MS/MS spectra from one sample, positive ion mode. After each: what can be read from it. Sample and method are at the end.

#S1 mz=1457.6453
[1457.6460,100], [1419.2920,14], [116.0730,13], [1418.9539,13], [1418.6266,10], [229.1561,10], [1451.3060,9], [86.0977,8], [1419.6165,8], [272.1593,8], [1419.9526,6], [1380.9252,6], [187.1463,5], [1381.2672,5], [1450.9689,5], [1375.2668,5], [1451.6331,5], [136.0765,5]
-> Fragments with one fitting formula: 86.0977 C5H12N+. Possible markers: 86.0977 (leucine or isoleucine immonium). Formula: undetermined. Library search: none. RT = 5.3 min

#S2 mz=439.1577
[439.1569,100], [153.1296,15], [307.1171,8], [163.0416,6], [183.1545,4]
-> Precursor loses C5H8O4 to 307.1171. Composition C19H28NaO10+; not identified further. This ion alone may not settle the call. RT = 3.4 min

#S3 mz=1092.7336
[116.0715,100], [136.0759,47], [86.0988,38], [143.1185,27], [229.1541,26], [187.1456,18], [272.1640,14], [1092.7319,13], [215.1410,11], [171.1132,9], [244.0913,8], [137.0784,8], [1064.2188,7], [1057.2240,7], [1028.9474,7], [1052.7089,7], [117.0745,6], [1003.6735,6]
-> Fragments with one fitting formula: 116.0715 C5H10NO2+. Formula: undetermined. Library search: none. RT = 5.2 min

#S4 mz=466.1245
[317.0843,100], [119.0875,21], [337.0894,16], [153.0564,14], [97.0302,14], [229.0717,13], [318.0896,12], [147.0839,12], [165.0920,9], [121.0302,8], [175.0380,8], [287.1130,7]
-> Fragments with one fitting formula: 153.0564 C8H9O3+, 119.0875 C9H11+, 97.0302 C5H5O2+. Formula: undetermined. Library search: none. RT = 3.3 min

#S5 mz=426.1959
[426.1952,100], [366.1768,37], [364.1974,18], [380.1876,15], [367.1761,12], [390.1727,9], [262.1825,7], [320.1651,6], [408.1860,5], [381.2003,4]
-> Precursor loses H2O to 408.1860, C2H4O2 to 366.1768. Formula: undetermined. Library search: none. RT = 4.5 min

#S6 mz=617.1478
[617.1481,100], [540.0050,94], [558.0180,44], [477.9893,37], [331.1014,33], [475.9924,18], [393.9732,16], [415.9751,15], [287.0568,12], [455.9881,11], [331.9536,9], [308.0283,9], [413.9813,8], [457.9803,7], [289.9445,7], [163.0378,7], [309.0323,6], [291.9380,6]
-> Assigned ions: 331.1014 C12H20NaO9+, 287.0568 C15H11O6+, 163.0378 C7H8NaO3+. Composition C27H30NaO15+; not identified further. Some main peaks are unassigned, so the spectrum may be mixed. RT = 3.9 min

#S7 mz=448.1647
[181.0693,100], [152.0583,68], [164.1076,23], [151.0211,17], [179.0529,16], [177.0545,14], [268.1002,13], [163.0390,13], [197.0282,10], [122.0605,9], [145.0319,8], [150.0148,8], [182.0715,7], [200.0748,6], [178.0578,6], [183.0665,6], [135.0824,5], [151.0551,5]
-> Precursor loses C6H12O6 to 268.1002. Fragments with one fitting formula: 135.0824 C9H11O+. Formula: undetermined. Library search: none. RT = 3.4 min

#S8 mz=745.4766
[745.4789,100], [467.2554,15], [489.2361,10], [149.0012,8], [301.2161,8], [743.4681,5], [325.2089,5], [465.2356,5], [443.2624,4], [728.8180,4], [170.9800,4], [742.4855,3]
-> Tentative formulas, best first: C38H70N2O10P+ 0.08. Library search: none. RT = 12.5 min

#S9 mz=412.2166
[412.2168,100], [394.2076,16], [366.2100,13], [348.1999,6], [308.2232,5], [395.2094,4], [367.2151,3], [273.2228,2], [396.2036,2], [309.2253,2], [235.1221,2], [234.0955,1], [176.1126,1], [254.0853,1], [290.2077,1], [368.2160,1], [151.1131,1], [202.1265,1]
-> Precursor loses H2O to 394.2076, CH2O2 + H2O to 348.1999. Main product ions: 394.2076 C21H32NO4S+, 366.2100 C20H32NO3S+, 348.1999 C20H30NO2S+, 308.2232 C18H30NO3+, 273.2228 C19H29O+, 234.0955 C13H16NOS+. Ion C21H34NO5S+, likely [M+H]+ of C21H33NO5S; structure open. RT = 4.2 min

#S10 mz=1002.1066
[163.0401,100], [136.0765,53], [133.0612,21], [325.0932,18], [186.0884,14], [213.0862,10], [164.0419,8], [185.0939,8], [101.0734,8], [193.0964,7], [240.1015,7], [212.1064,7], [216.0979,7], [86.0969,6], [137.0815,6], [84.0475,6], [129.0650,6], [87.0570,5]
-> Fragments with one fitting formula: 87.0570 C3H7N2O+, 86.0969 C5H12N+. Formula: undetermined. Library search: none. RT = 3.4 min

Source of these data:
Source given for the study: food metagenome
Acquired on: maXis
Preparation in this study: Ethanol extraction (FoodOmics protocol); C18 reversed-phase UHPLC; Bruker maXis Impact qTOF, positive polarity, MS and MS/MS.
Sample metadata: method: C18 reversed-phase UHPLC, maXis Impact, positive mode; extract: ethanol; material: tomato
Dataset: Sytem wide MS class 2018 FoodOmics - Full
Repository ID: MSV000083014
